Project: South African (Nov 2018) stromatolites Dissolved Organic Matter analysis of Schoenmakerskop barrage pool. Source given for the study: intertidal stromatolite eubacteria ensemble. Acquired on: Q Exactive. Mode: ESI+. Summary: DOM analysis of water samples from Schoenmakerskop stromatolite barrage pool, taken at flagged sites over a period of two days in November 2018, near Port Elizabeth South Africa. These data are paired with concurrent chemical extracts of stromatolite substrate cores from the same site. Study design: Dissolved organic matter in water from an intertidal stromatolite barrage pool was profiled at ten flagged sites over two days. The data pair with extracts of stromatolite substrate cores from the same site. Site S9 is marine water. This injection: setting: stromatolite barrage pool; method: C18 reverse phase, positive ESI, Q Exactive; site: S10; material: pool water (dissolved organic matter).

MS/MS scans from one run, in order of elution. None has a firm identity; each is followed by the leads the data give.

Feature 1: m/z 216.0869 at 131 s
101.023;3
116.071;4 <C5H10NO2+>
124.076;13 <C7H10NO+ loss of C2H4O4>
152.071;5 <C8H10NO2+ loss of CH2O2 + H2O>
170.081;43 <C8H12NO3+ loss of CH2O2>
198.076;100 <C9H12NO4+ loss of H2O>
Interpretation: [M+H]+ of C9H13NO5; best candidate, uncertain: Succinyl-L-proline, O=C(O)CCC(=O)N1CCCC1C(=O)O. Confidence 0.57.
Ranked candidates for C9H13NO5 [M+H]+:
Succinyl-L-proline, O=C(O)CCC(=O)N1CCCC1C(=O)O, p=57%
none of these, p=43%

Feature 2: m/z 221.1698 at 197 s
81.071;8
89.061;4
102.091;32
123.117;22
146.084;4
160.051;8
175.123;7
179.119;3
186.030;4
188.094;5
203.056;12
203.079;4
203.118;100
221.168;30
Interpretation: Fragments with one fitting formula: 102.091 C5H12NO+.

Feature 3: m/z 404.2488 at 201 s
87.044;100 <C4H7O2+>
89.060;17 <C4H9O2+>
95.049;4
113.060;11 <C6H9O2+>
117.091;2
131.070;15 <C6H11O3+>
133.086;11 <C6H13O3+>
157.086;4
175.099;11 <C11H13NO+•>
351.160;2
351.215;5
386.173;3
Interpretation: Tentative composition C16H38NO10+. Another ion of the same compound would help confirm this. Confidence 0.76.

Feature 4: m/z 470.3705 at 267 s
114.091;12 <C6H12NO+>
209.165;18 <C12H21N2O+>
226.192;5 <C12H24N3O+>
322.249;23 <C18H32N3O2+>
389.115;5
389.164;7
407.124;5
407.172;5
417.115;4
417.159;7
435.125;7
435.176;11
435.333;45 <C24H43N4O3+ loss of H2O + NH3>
453.344;100 <C24H45N4O4+ loss of NH3>
Interpretation: Tentatively O=C1CCCCCNC(=O)CCCCCNC(=O)CCCCCNC(=O)CCCCCN1 or a related isomer (C24H44N4O4, [M+NH4]+). Confidence 0.51.
Ranked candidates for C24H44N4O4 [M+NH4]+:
O=C1CCCCCNC(=O)CCCCCNC(=O)CCCCCNC(=O)CCCCCN1, p=27%
none of these, p=73%

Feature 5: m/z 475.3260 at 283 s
86.097;3 <C5H12N+>
95.049;2 <C6H7O+>
103.039;8 <C4H7O3+>
104.042;2
109.065;2 <C7H9O+>
117.055;15 <C5H9O3+>
118.058;5
123.080;2 <C8H11O+>
135.081;2 <C9H11O+>
161.096;2 <C11H13O+>
163.075;2 <C10H11O2+>
347.101;3
457.143;3
475.326;100 <C24H44N4NaO4+ precursor>
Interpretation: [M+Na]+ of C24H44N4O4; best candidate, uncertain: O=C1CCCCC(=O)NCCCCCCNC(=O)CCCCC(=O)NCCCCCCN1. Class: Lactams. Another ion of the same compound would help confirm this. Confidence 0.59.

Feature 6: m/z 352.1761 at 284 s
94.065;5 <C6H8N+>
118.065;3 <C8H8N+>
136.076;12 <C8H10NO+>
137.084;6 <C8H11NO+•>
138.091;8 <C8H12NO+>
186.040;4 <C7H8NO5+>
260.128;6 <C15H18NO3+ loss of C3H8O3>
262.144;9 <C15H20NO3+ loss of C3H6O3>
288.125;3
317.139;4 <C18H21O5+ loss of H2O + NH3>
320.150;6
334.126;7
335.150;3 <C18H23O6+ loss of NH3>
352.176;100 <C18H26NO6+ precursor>
Interpretation: C18H26NO6+; most likely C18H25NO6 as [M+H]+. No structure assigned. Confidence 0.71.
Ranked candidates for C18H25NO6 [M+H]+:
Anacrotine, CC=C1CC(C)C(C)(O)C(=O)OCC2=CCN3CC(O)C(OC1=O)C23, p=18%
Madurensine, CC=C1CC(C)C(C)(O)C(=O)OCC2=CCN3CC(OC1=O)C(O)C23, p=5%
Senecionine N-oxide, CC=C1CC(C)C(C)(O)C(=O)OCC2=CC[N+]3([O-])CCC(OC1=O)C23, p=4%
none of these, p=73%

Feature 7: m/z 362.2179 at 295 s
83.049;23 <C5H7O+>
85.029;100 <C4H5O2+>
95.049;91 <C6H7O+>
97.065;17 <C6H9O+>
99.044;16 <C5H7O2+>
101.060;16 <C5H9O2+>
107.086;30 <C8H11+>
111.044;15 <C6H7O2+>
121.101;18
149.096;68 <C10H13O+>
157.076;25
167.107;52 <C10H15O2+>
344.154;27
344.187;15
Interpretation: Tentative composition C17H32NO7+. Confidence 0.56.

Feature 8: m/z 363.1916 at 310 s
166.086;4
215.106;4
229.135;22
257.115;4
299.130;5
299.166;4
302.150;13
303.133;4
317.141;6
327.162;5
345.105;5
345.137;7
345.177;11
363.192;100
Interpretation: Unknown.

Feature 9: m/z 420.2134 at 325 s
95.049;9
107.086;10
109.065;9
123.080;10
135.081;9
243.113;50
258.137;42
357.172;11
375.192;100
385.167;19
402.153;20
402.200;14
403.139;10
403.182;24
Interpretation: Precursor loses CH3NO to 375.192. Fragments with one fitting formula: 135.081 C9H11O+, 123.080 C8H11O+, 109.065 C7H9O+, 107.086 C8H11+, 95.049 C6H7O+. Candidate ion formulas, none certain: C21H30N3O6+ (score 0.47, explains 56%).

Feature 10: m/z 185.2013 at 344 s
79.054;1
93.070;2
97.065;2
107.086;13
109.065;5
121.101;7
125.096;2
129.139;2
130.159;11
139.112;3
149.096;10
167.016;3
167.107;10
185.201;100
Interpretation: Precursor loses C4H8 to 129.139. Fragments with one fitting formula: 130.159 C8H20N+, 129.139 C7H17N2+.

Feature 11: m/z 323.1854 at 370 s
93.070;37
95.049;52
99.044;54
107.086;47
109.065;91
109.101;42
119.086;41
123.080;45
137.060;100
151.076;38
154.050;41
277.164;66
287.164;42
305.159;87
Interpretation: Precursor loses 2 H2O to 287.164. Fragments with one fitting formula: 151.076 C9H11O2+, 137.060 C8H9O2+, 123.080 C8H11O+, 119.086 C9H11+, 109.101 C8H13+, 109.065 C7H9O+, 107.086 C8H11+, 99.044 C5H7O2+, 95.049 C6H7O+, 93.070 C7H9+.

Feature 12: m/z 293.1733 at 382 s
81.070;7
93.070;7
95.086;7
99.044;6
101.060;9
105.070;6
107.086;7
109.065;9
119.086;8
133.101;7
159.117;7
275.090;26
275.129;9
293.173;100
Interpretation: Fragments with one fitting formula: 159.117 C12H15+, 133.101 C10H13+, 119.086 C9H11+, 109.065 C7H9O+, 107.086 C8H11+, 105.070 C8H9+, 101.060 C5H9O2+, 99.044 C5H7O2+, 95.086 C7H11+, 93.070 C7H9+, 81.070 C6H9+.

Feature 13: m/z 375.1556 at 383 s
95.086;13 <C7H11+>
107.086;12 <C8H11+>
109.065;13 <C7H9O+>
119.085;15 <C9H11+>
121.101;12
255.113;87 <C15H15N2O2+>
283.108;55 <C16H15N2O3+ loss of C3H8O3>
287.139;100 <C16H19N2O3+ loss of C3H4O3>
311.165;16
315.132;35
329.147;36
347.160;34 <C18H23N2O5+ loss of CO>
357.139;27
357.171;25
Interpretation: Tentative composition C19H23N2O6+. Confidence 0.60.

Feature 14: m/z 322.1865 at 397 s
83.049;50 <C5H7O+>
87.044;20 <C4H7O2+>
101.060;100 <C5H9O2+>
105.055;12 <C4H9O3+>
119.070;7 <C5H11O3+>
154.050;19 <C7H8NO3+>
168.066;7 <C8H10NO3+>
169.086;12 <C9H13O3+>
187.096;18 <C9H15O4+>
205.107;10 <C9H17O5+>
216.102;8
276.159;26
287.163;7
304.156;24
Interpretation: C14H28NO7+; most likely C14H24O7 as [M+NH4]+. No structure assigned. This scan alone may not settle the call. Confidence 0.91.

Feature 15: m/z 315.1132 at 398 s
125.096;2
167.073;3
185.096;2
199.115;3
217.089;2
232.112;2
242.097;2
259.099;2
260.107;19 <C18H14NO+ loss of C2HNO>
270.091;2
272.108;3 <C19H14NO+ loss of HNCO>
273.079;2
288.102;57 <C19H14NO2+ loss of HCN>
315.113;100 <C20H15N2O2+ precursor>
Interpretation: C20H15N2O2+; most likely C20H14N2O2 as [M+H]+. No structure assigned. Confidence 0.77.
Ranked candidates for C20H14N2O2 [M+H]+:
6-(4-hydroxyphenyl)-1-pyrimidin-5-ylnaphthalen-2-ol, Oc1ccc(-c2ccc3c(-c4cncnc4)c(O)ccc3c2)cc1, p=7%
COc1ccccc1N1C(=O)c2c(ccc3ccccc23)C1C#N, p=5%
6-(2-hydroxyphenyl)-1-pyrimidin-5-ylnaphthalen-2-ol, Oc1ccccc1-c1ccc2c(-c3cncnc3)c(O)ccc2c1, p=3%
6-(3-hydroxyphenyl)-1-pyrimidin-5-ylnaphthalen-2-ol, Oc1cccc(-c2ccc3c(-c4cncnc4)c(O)ccc3c2)c1, p=3%
none of these, p=82%
